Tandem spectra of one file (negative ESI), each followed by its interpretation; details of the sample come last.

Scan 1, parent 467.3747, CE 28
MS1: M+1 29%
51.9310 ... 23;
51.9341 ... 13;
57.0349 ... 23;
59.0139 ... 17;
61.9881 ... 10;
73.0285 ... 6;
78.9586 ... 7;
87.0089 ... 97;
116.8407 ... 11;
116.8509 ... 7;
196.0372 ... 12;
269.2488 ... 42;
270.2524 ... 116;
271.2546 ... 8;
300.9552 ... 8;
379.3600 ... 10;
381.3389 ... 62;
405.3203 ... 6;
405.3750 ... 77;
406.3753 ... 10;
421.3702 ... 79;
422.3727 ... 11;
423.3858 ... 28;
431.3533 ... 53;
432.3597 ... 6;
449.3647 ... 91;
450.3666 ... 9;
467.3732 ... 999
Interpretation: The ion is C28H51O5-. Confidence 0.99. Observed at 6.0 min.
Peaks:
- 467.3732 = C28H51O5- (precursor)
- 449.3647 = C28H49O4- loss of H2O
- 431.3533 = C28H47O3- loss of 2 H2O
- 423.3858 = C27H51O3- loss of CO2
- 421.3702 = C27H49O3- loss of CH2O2
- 405.3750 = C27H49O2- loss of CH2O3
- 381.3389 = C24H45O3- loss of C4H6O2
- 379.3600 = C25H47O2- loss of C3H4O3
- 269.2488 = C17H33O2- loss of C11H18O3
- 87.0089 = C3H3O3-
- 59.0139 = C2H3O2-
- 57.0349 = C3H5O-

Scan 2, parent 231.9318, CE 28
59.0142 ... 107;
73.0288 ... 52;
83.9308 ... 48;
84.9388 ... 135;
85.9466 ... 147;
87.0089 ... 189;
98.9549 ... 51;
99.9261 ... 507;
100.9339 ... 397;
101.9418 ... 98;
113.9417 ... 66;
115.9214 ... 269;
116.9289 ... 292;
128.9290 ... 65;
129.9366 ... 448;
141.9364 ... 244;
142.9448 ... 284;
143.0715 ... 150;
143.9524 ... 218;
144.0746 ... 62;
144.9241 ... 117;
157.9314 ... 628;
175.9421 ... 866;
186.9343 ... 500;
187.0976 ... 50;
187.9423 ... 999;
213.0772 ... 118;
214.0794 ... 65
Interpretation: Likely inorganic or metal-containing ion. Confidence 0.80. Observed at 6.4 min.

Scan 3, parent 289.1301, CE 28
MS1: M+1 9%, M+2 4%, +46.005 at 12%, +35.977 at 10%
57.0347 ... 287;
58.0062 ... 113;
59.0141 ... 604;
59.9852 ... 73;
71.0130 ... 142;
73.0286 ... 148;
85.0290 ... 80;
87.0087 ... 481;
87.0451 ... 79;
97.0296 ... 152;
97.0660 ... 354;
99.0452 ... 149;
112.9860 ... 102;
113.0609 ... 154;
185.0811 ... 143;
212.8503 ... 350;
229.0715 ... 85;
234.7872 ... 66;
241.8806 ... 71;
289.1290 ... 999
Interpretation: Tentative composition C13H21O7-. Confidence 0.73. Observed at 6.0 min.
Peaks:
- 289.1290 = C13H21O7- (precursor)
- 229.0715 = C10H13O6- loss of C3H8O
- 113.0609 = C6H9O2- loss of C7H12O5
- 99.0452 = C5H7O2- loss of C8H14O5
- 97.0660 = C6H9O- loss of C7H12O6
- 97.0296 = C5H5O2- loss of C8H16O5
- 87.0451 = C4H7O2-
- 87.0087 = C3H3O3-
- 85.0290 = C4H5O2-
- 71.0130 = C3H3O2-
- 59.0141 = C2H3O2-
- 57.0347 = C3H5O-

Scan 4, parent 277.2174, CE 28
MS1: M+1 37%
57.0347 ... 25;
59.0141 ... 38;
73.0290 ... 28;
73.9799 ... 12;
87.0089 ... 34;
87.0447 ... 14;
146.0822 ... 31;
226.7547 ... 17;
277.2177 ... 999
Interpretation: Tentative composition C18H29O2-. Possibly formed in the source. Confidence 0.81. Observed at 6.2 min.
Peaks:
- 277.2177 = C18H29O2- (precursor)
- 87.0447 = C4H7O2- loss of C14H22
- 73.0290 = C3H5O2-
- 59.0141 = C2H3O2-
- 57.0347 = C3H5O-

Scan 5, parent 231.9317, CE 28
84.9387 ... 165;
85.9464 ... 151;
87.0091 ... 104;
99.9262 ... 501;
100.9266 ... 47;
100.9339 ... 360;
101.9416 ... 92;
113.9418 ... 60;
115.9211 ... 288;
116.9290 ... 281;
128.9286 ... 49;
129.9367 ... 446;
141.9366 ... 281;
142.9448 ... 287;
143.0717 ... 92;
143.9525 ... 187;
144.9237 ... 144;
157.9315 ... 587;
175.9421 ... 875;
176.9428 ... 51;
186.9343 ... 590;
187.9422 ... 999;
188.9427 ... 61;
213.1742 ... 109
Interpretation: Likely inorganic or metal-containing ion. Confidence 0.80. Observed at 6.1 min.

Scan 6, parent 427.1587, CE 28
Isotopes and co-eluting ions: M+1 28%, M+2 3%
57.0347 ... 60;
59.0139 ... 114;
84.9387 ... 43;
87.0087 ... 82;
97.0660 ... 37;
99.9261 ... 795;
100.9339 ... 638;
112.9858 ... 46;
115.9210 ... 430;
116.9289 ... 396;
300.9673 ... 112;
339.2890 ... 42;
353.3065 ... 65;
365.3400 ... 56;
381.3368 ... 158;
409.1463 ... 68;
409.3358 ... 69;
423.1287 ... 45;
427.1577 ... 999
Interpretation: Reads as iron adduct ion (FeC15H35N2O6S-). Confidence 0.59. Observed at 6.2 min.

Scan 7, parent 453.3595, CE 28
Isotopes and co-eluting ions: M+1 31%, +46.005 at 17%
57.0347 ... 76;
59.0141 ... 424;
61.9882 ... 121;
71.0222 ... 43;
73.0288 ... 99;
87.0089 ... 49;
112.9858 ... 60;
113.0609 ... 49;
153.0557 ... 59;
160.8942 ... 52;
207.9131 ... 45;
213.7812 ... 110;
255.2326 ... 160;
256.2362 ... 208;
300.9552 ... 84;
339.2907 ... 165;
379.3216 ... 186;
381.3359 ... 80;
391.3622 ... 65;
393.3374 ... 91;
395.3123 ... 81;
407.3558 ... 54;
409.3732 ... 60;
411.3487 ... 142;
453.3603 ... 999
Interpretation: Tentative composition C27H49O5-. This scan alone may not settle the call. Confidence 0.76. Observed at 6.0 min.
Peaks:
- 453.3603 = C27H49O5- (precursor)
- 411.3487 = C25H47O4- loss of C2H2O
- 393.3374 = C25H45O3- loss of C2H4O2
- 379.3216 = C24H43O3- loss of C3H6O2
- 339.2907 = C21H39O3- loss of C6H10O2
- 255.2326 = C16H31O2- loss of C11H18O3
- 153.0557 = C8H9O3-
- 113.0609 = C6H9O2-
- 87.0089 = C3H3O3-
- 73.0288 = C3H5O2-
- 59.0141 = C2H3O2-
- 57.0347 = C3H5O-

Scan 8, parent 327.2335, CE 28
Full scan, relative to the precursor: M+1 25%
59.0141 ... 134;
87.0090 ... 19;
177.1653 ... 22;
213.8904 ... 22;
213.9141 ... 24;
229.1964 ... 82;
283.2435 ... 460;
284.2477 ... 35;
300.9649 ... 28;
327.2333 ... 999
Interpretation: Ion C22H31O2-, likely [M-H]- of C22H32O2; structure open. Likely class: Fatty Acyls. Confidence 0.90. Observed at 6.3 min.
Peaks:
- 327.2333 = C22H31O2- (precursor)
- 283.2435 = C21H31- loss of CO2
- 229.1964 = C17H25- loss of C5H6O2
- 177.1653 = C13H21- loss of C9H10O2
- 59.0141 = C2H3O2-

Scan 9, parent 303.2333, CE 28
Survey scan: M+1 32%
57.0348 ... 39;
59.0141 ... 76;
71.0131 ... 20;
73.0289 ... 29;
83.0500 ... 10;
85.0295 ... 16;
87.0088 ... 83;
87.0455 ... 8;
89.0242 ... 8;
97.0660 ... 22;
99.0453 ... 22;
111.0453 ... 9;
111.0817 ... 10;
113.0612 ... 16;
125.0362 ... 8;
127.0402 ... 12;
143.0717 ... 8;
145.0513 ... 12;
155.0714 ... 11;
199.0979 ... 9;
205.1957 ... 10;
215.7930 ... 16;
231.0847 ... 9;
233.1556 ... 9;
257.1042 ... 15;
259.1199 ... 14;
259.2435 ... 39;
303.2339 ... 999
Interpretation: The ion is C20H31O2-. Confidence 1.00. Observed at 6.2 min.
Peaks:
- 303.2339 = C20H31O2- (precursor)
- 259.2435 = C19H31- loss of CO2
- 233.1556 = C15H21O2- loss of C5H10
- 205.1957 = C15H25- loss of C5H6O2
- 113.0612 = C6H9O2- loss of C14H22
- 111.0817 = C7H11O- loss of C13H20O
- 111.0453 = C6H7O2- loss of C14H24
- 99.0453 = C5H7O2-
- 97.0660 = C6H9O-
- 87.0455 = C4H7O2-
- 85.0295 = C4H5O2-
- 83.0500 = C5H7O-
- 73.0289 = C3H5O2-
- 71.0131 = C3H3O2-
- 59.0141 = C2H3O2-
- 57.0348 = C3H5O-

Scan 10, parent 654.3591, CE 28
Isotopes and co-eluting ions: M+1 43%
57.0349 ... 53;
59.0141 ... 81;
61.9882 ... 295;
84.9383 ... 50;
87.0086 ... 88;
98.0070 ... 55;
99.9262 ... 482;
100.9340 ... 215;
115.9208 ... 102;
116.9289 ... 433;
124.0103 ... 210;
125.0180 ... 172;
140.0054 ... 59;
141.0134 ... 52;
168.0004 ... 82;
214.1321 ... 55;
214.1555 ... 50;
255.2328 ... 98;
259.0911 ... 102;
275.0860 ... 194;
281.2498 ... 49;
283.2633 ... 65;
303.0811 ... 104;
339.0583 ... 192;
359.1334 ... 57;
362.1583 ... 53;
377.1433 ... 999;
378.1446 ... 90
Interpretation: Low-mass fragments fit 87.0086 C3H3O3-, 59.0141 C2H3O2-, 57.0349 C3H5O-. Formula: undetermined. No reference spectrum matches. Observed at 6.0 min.

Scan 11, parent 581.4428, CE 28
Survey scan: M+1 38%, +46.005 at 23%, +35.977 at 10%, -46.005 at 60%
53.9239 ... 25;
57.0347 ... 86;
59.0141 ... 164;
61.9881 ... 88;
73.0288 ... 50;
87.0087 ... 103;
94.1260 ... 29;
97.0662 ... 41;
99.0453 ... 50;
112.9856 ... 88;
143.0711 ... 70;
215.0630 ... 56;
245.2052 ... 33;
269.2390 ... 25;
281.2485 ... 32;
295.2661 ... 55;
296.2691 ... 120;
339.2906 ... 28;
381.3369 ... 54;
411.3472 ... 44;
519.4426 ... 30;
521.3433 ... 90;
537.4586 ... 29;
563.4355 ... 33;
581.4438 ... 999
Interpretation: Tentative composition C34H61O7-. Confidence 0.79. Observed at 6.1 min.
Peaks:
- 581.4438 = C34H61O7- (precursor)
- 519.4426 = C33H59O4- loss of CH2O3
- 411.3472 = C25H47O4- loss of C9H14O3
- 381.3369 = C24H45O3-
- 339.2906 = C21H39O3-
- 281.2485 = C18H33O2-
- 143.0711 = C7H11O3-
- 99.0453 = C5H7O2-
- 97.0662 = C6H9O-
- 87.0087 = C3H3O3-
- 73.0288 = C3H5O2-
- 59.0141 = C2H3O2-
- 57.0347 = C3H5O-

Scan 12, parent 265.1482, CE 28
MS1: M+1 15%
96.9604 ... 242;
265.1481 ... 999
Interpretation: Ion C12H25O4S-, likely [M-H]- of C12H26O4S; structure open. Likely class: Organic sulfuric acids and derivatives. Confidence 0.83. Observed at 6.1 min.
Peaks:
- 265.1481 = C12H25O4S- (precursor)
- 96.9604 = HO4S- loss of C12H24
Structure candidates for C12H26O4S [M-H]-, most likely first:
- Dodecyl sulfate, CCCCCCCCCCCCOS(=O)(=O)O: 0.30
- dodecan-5-yl hydrogen sulfate, CCCCCCCC(CCCC)OS(=O)(=O)O: 0.04
- 2-butyloctyl hydrogen sulfate, CCCCCCC(CCCC)COS(=O)(=O)O: 0.03
- dodecan-4-yl hydrogen sulfate, CCCCCCCCC(CCC)OS(=O)(=O)O: 0.03
- something else: 0.60

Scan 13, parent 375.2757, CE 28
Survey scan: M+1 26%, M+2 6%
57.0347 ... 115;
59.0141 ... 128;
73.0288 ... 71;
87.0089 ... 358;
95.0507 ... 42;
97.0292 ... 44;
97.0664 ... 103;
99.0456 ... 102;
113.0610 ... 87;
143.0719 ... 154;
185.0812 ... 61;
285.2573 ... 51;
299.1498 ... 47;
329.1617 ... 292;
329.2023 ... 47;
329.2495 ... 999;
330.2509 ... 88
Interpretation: Ion C20H39O6-, likely [M+HCOO]- of C19H38O4; structure open. Some main peaks are unassigned, so the spectrum may be mixed. Observed at 6.4 min.

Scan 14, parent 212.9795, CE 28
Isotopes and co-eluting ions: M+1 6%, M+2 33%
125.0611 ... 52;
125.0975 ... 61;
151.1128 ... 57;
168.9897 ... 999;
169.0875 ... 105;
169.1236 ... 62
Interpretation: [M-H]- of C4HF7O2; probably PFBA, O=C(O)C(F)(F)C(F)(F)C(F)(F)F or a near isomer. Likely class: Alkyl halides. Confidence 0.84. Observed at 6.3 min.
Peaks:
- 168.9897 = C3F7- loss of CO2
Structure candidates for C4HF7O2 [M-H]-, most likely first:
- PFBA, O=C(O)C(F)(F)C(F)(F)C(F)(F)F: 0.48
- something else: 0.52

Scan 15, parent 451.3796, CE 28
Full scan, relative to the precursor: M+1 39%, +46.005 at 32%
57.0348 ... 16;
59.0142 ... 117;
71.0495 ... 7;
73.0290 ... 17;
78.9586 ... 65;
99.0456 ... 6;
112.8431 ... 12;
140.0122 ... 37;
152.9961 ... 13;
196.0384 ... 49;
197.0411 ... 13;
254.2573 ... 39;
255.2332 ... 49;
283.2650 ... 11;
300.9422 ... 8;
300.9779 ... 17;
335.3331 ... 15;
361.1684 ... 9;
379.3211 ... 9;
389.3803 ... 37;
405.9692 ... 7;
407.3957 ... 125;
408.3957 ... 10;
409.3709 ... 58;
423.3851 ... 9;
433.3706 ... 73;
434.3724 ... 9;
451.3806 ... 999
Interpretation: Ion C28H51O4-, likely [M-H]- of C28H52O4; structure open. Confidence 0.92. Observed at 6.3 min.
Peaks:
- 451.3806 = C28H51O4- (precursor)
- 433.3706 = C28H49O3- loss of H2O
- 423.3851 = C27H51O3- loss of CO
- 409.3709 = C26H49O3- loss of C2H2O
- 389.3803 = C27H49O- loss of CH2O3
- 379.3211 = C24H43O3- loss of C4H8O
- 335.3331 = C23H43O- loss of C5H8O3
- 283.2650 = C18H35O2- loss of C10H16O2
- 255.2332 = C16H31O2- loss of C12H20O2
- 99.0456 = C5H7O2-
- 73.0290 = C3H5O2-
- 71.0495 = C4H7O-
- 59.0142 = C2H3O2-
- 57.0348 = C3H5O-

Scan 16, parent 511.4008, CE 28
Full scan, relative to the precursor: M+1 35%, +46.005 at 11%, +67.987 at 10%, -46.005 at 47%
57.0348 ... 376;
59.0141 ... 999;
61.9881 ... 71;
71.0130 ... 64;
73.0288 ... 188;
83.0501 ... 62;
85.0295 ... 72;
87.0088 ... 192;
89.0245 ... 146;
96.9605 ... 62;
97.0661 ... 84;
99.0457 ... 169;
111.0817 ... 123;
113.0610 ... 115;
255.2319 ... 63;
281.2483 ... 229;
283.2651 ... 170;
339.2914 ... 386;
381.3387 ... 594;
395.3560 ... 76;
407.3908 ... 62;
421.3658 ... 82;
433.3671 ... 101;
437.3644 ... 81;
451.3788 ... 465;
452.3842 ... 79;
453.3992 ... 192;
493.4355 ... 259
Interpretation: The ion is C30H55O6-. This scan alone may not settle the call. Confidence 0.90. Observed at 6.2 min.
Peaks:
- 451.3788 = C28H51O4- loss of C2H4O2
- 437.3644 = C27H49O4- loss of C3H6O2
- 407.3908 = C27H51O2- loss of C3H4O4
- 381.3387 = C24H45O3- loss of C6H10O3
- 339.2914 = C21H39O3- loss of C9H16O3
- 283.2651 = C18H35O2-
- 281.2483 = C18H33O2-
- 113.0610 = C6H9O2-
- 111.0817 = C7H11O-
- 99.0457 = C5H7O2-
- 97.0661 = C6H9O-
- 89.0245 = C3H5O3-
- 87.0088 = C3H3O3-
- 85.0295 = C4H5O2-
- 83.0501 = C5H7O-
- 73.0288 = C3H5O2-
- 71.0130 = C3H3O2-
- 59.0141 = C2H3O2-
- 57.0348 = C3H5O-

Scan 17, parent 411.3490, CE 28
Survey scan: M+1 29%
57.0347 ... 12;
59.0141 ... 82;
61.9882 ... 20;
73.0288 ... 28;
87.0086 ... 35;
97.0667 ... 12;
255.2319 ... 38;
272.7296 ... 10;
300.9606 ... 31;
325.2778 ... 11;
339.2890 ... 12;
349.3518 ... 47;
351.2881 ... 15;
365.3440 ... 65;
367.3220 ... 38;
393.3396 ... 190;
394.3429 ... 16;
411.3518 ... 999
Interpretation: Precursor loses H2O to 393.3396, CH2O2 to 365.3440. Candidate ion formulas, none certain: C25H47O4- 0.97. Assuming C25H47O4-: fragments: 393.3396 C25H45O3-, 367.3220 C23H43O3-, 365.3440 C24H45O2-, 97.0667 C6H9O-, 87.0086 C3H3O3-, 73.0288 C3H5O2-, 59.0141 C2H3O2-, 57.0347 C3H5O-. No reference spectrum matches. Observed at 6.1 min.

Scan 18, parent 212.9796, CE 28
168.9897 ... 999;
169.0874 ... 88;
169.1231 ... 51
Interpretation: [M-H]- of C4HF7O2; probably PFBA, O=C(O)C(F)(F)C(F)(F)C(F)(F)F or a near isomer. Likely class: Alkyl halides. Confidence 0.85. The spectrum may be mixed. Observed at 6.0 min.
Peaks:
- 168.9897 = C3F7- loss of CO2
Structure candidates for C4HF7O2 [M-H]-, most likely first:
- PFBA, O=C(O)C(F)(F)C(F)(F)C(F)(F)F: 0.49
- something else: 0.51

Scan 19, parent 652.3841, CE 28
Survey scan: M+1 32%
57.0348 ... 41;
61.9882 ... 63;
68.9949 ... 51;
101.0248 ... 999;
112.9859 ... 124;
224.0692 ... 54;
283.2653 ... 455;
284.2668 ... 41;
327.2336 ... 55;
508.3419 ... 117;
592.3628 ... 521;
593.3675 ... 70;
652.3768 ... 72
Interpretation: A weak lead: PC 22:1;O, C30H58NO9P, [M+HCOO]-. Confidence 0.64. Observed at 6.2 min.
Peaks:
- 652.3768 = C31H59NO11P- (precursor)
- 592.3628 = C29H55NO9P- loss of C2H4O2
- 508.3419 = C25H51NO7P- loss of C6H8O4
- 327.2336 = C22H31O2-
- 283.2653 = C18H35O2-
- 224.0692 = C7H15NO5P-
- 101.0248 = C4H5O3-
- 57.0348 = C3H5O-

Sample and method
Organism or sample type: Mus musculus
MS platform: Thermo Q Exactive HF hybrid Orbitrap
Study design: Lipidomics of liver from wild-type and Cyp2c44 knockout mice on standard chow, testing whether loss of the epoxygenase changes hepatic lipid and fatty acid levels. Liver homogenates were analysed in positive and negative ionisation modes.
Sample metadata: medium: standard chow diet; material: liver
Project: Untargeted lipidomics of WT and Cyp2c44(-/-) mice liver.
